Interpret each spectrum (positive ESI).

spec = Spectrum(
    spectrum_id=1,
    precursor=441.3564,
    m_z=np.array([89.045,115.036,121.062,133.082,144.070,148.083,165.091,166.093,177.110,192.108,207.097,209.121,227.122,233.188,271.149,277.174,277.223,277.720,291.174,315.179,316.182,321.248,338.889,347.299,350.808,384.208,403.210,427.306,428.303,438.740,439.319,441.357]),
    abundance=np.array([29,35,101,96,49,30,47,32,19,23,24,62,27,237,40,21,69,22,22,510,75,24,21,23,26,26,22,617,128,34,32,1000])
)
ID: Composition C24H50NaO5+; not identified further. Another ion of the same compound would help confirm this. It comes off at 645 s.

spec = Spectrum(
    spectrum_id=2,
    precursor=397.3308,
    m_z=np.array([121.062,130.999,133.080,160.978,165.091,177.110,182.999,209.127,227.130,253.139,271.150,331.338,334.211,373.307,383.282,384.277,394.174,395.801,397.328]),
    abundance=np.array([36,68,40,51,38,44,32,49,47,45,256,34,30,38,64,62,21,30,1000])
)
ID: Composition C22H46NaO4+; not identified further. Another ion of the same compound would help confirm this. It comes off at 646 s.

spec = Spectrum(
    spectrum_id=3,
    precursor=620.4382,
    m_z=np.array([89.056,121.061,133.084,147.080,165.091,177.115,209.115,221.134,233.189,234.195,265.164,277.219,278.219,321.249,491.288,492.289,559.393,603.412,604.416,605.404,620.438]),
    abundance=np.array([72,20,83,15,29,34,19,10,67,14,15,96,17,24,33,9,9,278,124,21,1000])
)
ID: Tentatively Igepal CA, CC(C)(C)CC(C)(C)c1ccc(OCCOCCOCCOCCOCCOCCOCCOCCOCCO)cc1 (C32H58O10, [M+NH4]+). (p = 0.59). It comes off at 648 s.
Assigned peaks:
  147.080 = C10H11O+
  165.091 = C10H13O2+
  209.115 = C12H17O3+
  233.189 = C16H25O+
  265.164 = C12H25O6+
  491.288 = C24H43O10+
  603.412 = C32H59O10+
  620.438 = C32H62NO10+ (precursor)
Structure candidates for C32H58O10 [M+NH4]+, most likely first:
  0.59 Igepal CA, CC(C)(C)CC(C)(C)c1ccc(OCCOCCOCCOCCOCCOCCOCCOCCOCCO)cc1
  0.13 CCCCCCCCc1ccc(OCCOCCOCCOCCOCCOCCOCCOCCOCCO)cc1
  0.28 something else

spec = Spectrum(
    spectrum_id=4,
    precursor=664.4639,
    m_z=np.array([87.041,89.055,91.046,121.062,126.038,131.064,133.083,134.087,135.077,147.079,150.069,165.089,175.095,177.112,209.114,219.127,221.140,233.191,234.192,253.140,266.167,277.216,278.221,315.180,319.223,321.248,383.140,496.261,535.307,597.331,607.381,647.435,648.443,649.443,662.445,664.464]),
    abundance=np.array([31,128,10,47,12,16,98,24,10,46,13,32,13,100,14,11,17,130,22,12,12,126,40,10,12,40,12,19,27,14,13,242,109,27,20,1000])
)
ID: Tentatively Oxtoxynol-10, CC(C)(C)CC(C)(C)c1ccc(OCCOCCOCCOCCOCCOCCOCCOCCOCCOCCO)cc1 (C34H62O11, [M+NH4]+). (p = 0.59). It comes off at 650 s.
Assigned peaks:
  147.079 = C10H11O+
  165.089 = C10H13O2+
  175.095 = C8H15O4+
  177.112 = C8H17O4+
  233.191 = C16H25O+
  253.140 = C14H21O4+
  277.216 = C18H29O2+
  315.180 = C16H27O6+
  319.223 = C20H31O3+
  535.307 = C26H47O11+
  647.435 = C34H63O11+
  664.464 = C34H66NO11+ (precursor)
Structure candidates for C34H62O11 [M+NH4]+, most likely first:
  0.59 Oxtoxynol-10, CC(C)(C)CC(C)(C)c1ccc(OCCOCCOCCOCCOCCOCCOCCOCCOCCOCCO)cc1
  0.10 CCCCCCCCc1ccc(OCCOCCOCCOCCOCCOCCOCCOCCOCCOCCO)cc1
  0.04 CCCCCC(C)(C)c1ccc(OCCOCCOCCOCCOCCOCCOCCOCCOCCOCCO)cc1
  0.27 something else

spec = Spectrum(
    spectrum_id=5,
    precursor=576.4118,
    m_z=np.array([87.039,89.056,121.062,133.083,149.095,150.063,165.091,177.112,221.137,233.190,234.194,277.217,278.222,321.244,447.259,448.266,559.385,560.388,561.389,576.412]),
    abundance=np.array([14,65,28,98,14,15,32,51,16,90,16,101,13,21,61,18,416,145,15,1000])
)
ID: Likely Anapoe-X-114, CC(C)(C)CC(C)(C)c1ccc(OCCOCCOCCOCCOCCOCCOCCOCCO)cc1 (C30H54O9, [M+NH4]+). Likely class: Benzene and substituted derivatives. (p = 0.74). It comes off at 651 s.
Assigned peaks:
  165.091 = C10H13O2+
  177.112 = C8H17O4+
  233.190 = C16H25O+
  277.217 = C18H29O2+
  447.259 = C22H39O9+
  559.385 = C30H55O9+
  576.412 = C30H58NO9+ (precursor)
Structure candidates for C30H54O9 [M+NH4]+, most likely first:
  0.74 Anapoe-X-114, CC(C)(C)CC(C)(C)c1ccc(OCCOCCOCCOCCOCCOCCOCCOCCO)cc1
  0.04 CCCCCCCCc1ccc(OCCOCCOCCOCCOCCOCCOCCOCCO)cc1
  0.22 something else

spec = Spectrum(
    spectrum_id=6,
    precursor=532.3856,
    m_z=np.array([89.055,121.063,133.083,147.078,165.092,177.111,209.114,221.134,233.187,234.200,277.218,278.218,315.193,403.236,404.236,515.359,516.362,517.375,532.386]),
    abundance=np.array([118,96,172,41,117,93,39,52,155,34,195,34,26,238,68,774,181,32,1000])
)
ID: Likely CC(C)(C)CC(C)(C)c1ccc(OCCOCCOCCOCCOCCOCCOCCO)cc1 (C28H50O8, [M+NH4]+). (p = 0.75). It comes off at 653 s.
Assigned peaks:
  121.063 = C8H9O+
  165.092 = C10H13O2+
  277.218 = C18H29O2+
  515.359 = C28H51O8+
  532.386 = C28H54NO8+ (precursor)
Structure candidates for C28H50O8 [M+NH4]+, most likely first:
  0.75 CC(C)(C)CC(C)(C)c1ccc(OCCOCCOCCOCCOCCOCCOCCO)cc1
  0.04 CCCCCC(C)(C)c1ccc(OCCOCCOCCOCCOCCOCCOCCO)cc1
  0.21 something else

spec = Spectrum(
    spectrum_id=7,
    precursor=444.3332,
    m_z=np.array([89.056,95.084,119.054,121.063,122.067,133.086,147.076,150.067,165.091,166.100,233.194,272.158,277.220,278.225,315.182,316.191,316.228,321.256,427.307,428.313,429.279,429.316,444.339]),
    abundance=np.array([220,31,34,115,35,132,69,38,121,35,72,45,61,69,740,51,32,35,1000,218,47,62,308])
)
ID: Likely CC(C)(C)CC(C)(C)c1ccc(OCCOCCOCCOCCOCCO)cc1 (C24H42O6, [M+NH4]+). Likely class: Benzene and substituted derivatives. (p = 0.72). It comes off at 656 s.
Assigned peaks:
  121.063 = C8H9O+
  165.091 = C10H13O2+
  315.182 = C16H27O6+
  427.307 = C24H43O6+
Structure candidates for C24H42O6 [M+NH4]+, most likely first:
  0.72 CC(C)(C)CC(C)(C)c1ccc(OCCOCCOCCOCCOCCO)cc1
  0.05 CCCCCC(C)(C)c1ccc(OCCOCCOCCOCCOCCO)cc1
  0.23 something else

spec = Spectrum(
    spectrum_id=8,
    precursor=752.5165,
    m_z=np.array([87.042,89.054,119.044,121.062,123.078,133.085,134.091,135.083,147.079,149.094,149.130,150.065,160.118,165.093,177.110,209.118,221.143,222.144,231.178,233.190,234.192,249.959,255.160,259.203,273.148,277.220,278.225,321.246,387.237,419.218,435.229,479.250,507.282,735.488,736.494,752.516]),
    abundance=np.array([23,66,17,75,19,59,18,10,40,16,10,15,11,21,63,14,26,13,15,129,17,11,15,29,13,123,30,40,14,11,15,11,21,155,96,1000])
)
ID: Tentative composition C38H74NO13+. (p = 0.89). It comes off at 657 s.
Assigned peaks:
  123.078 = C8H11O+
  133.085 = C6H13O3+
  147.079 = C10H11O+
  233.190 = C16H25O+
  255.160 = C14H23O4+
  259.203 = C18H27O+
  273.148 = C17H21O3+
  387.237 = C20H35O7+
  479.250 = C22H39O11+
  507.282 = C24H43O11+
  735.488 = C38H71O13+
  752.516 = C38H74NO13+ (precursor)

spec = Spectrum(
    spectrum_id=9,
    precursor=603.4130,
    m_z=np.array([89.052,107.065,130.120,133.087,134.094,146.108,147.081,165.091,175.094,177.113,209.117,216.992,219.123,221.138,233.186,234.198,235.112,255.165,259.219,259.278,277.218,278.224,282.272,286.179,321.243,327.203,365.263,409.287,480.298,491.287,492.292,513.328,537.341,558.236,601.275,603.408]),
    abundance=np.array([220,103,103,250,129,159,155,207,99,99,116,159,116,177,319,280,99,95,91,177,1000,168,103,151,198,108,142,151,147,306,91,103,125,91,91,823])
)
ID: Tentative composition C32H59O10+. A better scan would help confirm this. (p = 0.86). It comes off at 658 s.
Assigned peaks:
  133.087 = C6H13O3+
  147.081 = C10H11O+
  165.091 = C10H13O2+
  175.094 = C8H15O4+
  209.117 = C12H17O3+
  219.123 = C10H19O5+
  221.138 = C10H21O5+
  235.112 = C17H15O+
  277.218 = C18H29O2+
  321.243 = C20H33O3+
  327.203 = C14H31O8+
  491.287 = C24H43O10+
  537.341 = C30H49O8+
  603.408 = C32H59O10+ (precursor)
Structure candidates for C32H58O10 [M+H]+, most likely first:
  0.26 Igepal CA, CC(C)(C)CC(C)(C)c1ccc(OCCOCCOCCOCCOCCOCCOCCOCCOCCO)cc1
  0.08 CCCCCCCCc1ccc(OCCOCCOCCOCCOCCOCCOCCOCCOCCO)cc1
  0.05 CCCCCCCCCCc1ccc(OC(O)COCCOCCOCCOCCOCCOCCOCCO)cc1
  0.05 CC(C)CCCCCc1ccc(OCCOCCOCCOCCOCCOCCOCCOCCOCCO)cc1
  0.04 CCCCCCCCc1ccccc1OCCOCCOCCOCCOCCOCCOCCOCCOCCO
  0.52 something else

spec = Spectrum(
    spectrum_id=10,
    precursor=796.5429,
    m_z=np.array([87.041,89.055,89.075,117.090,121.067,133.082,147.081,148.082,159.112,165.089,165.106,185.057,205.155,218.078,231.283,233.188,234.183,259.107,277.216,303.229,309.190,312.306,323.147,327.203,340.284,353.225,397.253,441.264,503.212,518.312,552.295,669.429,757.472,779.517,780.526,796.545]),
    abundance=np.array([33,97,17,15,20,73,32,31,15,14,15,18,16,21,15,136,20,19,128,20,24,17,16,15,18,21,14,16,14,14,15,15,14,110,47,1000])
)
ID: Tentative composition C40H78NO14+. (p = 0.57). It comes off at 659 s.
Assigned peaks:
  117.090 = C6H13O2+
  147.081 = C10H11O+
  165.089 = C10H13O2+
  185.057 = C12H9O2+
  233.188 = C16H25O+
  234.183 = C15H24NO+
  277.216 = C18H29O2+
  303.229 = C20H31O2+
  309.190 = C14H29O7+
  323.147 = C17H23O6+
  340.284 = C20H38NO3+
  353.225 = C27H29+
  397.253 = C29H33O+
  441.264 = C20H41O10+
  518.312 = C22H48NO12+
  552.295 = C25H46NO12+
  779.517 = C40H75O14+
  796.545 = C40H78NO14+ (precursor)
Structure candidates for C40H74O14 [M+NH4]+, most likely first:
  0.15 Triton X-100.13, CC(C)(C)CC(C)(C)c1ccc(OCCOCCOCCOCCOCCOCCOCCOCCOCCOCCOCCOCCOCCO)cc1
  0.09 CCCCCCCCc1ccc(OCCOCCOCCOCCOCCOCCOCCOCCOCCOCCOCCOCCOCCO)cc1
  0.76 something else

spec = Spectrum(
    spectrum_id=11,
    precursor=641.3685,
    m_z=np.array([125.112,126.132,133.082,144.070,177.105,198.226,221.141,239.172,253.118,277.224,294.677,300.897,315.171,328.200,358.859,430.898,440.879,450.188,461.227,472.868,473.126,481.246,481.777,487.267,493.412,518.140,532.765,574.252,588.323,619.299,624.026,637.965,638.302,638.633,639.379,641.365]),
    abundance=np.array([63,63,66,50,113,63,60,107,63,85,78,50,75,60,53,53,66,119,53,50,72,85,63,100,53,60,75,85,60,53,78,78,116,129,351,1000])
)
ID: Tentative composition C32H58KO10+. Another ion of the same compound would help confirm this. It comes off at 662 s.

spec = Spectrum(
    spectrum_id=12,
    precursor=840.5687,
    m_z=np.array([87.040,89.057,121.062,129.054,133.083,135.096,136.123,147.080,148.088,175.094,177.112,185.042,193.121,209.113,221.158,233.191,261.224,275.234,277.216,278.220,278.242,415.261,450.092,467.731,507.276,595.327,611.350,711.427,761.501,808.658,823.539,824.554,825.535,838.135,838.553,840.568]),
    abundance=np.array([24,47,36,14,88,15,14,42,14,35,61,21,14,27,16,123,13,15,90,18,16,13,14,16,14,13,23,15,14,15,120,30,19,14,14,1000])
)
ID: Tentative composition C42H82NO15+. (p = 0.54). It comes off at 663 s.
Assigned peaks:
  129.054 = C6H9O3+
  147.080 = C10H11O+
  177.112 = C8H17O4+
  185.042 = C8H9O5+
  193.121 = C12H17O2+
  233.191 = C16H25O+
  275.234 = C19H31O+
  277.216 = C18H29O2+
  415.261 = C29H35O2+
  507.276 = C24H43O11+
  595.327 = C28H51O13+
  761.501 = C40H73O13+
  823.539 = C42H79O15+
  840.568 = C42H82NO15+ (precursor)
Structure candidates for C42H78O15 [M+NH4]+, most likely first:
  0.10 Triton X-100.14, CC(C)(C)CC(C)(C)c1ccc(OCCOCCOCCOCCOCCOCCOCCOCCOCCOCCOCCOCCOCCOCCO)cc1
  0.08 CCCCCCCCc1ccc(OCCOCCOCCOCCOCCOCCOCCOCCOCCOCCOCCOCCOCCOCCO)cc1
  0.82 something else

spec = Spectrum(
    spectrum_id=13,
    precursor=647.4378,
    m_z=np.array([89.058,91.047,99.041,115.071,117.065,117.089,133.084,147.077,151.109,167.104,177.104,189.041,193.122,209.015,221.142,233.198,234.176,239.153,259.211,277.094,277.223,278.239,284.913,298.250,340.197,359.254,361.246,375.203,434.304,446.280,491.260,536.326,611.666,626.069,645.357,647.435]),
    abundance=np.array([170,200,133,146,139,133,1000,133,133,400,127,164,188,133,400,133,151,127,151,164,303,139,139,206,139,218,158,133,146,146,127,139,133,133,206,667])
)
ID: Tentative composition C34H63O11+. A better scan would help confirm this. Much of the strong signal is not assigned to this ion. It comes off at 663 s.

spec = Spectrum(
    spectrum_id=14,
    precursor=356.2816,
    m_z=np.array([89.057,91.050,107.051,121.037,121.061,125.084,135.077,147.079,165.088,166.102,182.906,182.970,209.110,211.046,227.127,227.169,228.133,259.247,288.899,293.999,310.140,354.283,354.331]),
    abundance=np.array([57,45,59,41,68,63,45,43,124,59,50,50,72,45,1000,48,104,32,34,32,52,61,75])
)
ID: Tentative composition C20H38NO4+. A better scan would help confirm this. (p = 0.89). It comes off at 665 s.
Assigned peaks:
  147.079 = C10H11O+
  227.127 = C12H19O4+

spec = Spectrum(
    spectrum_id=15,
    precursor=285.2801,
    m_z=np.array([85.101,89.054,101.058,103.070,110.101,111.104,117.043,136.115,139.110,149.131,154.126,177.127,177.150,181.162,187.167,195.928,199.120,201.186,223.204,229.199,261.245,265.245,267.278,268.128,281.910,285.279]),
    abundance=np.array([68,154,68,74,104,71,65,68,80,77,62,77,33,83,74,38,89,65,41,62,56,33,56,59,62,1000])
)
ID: Composition C18H37O2+; not identified further. A better scan would help confirm this. It comes off at 665 s.

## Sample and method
Species: Citrus sinensis
Instrument: maXis 4G
Run details: material: leaf; extract: ethanol (100%)
Data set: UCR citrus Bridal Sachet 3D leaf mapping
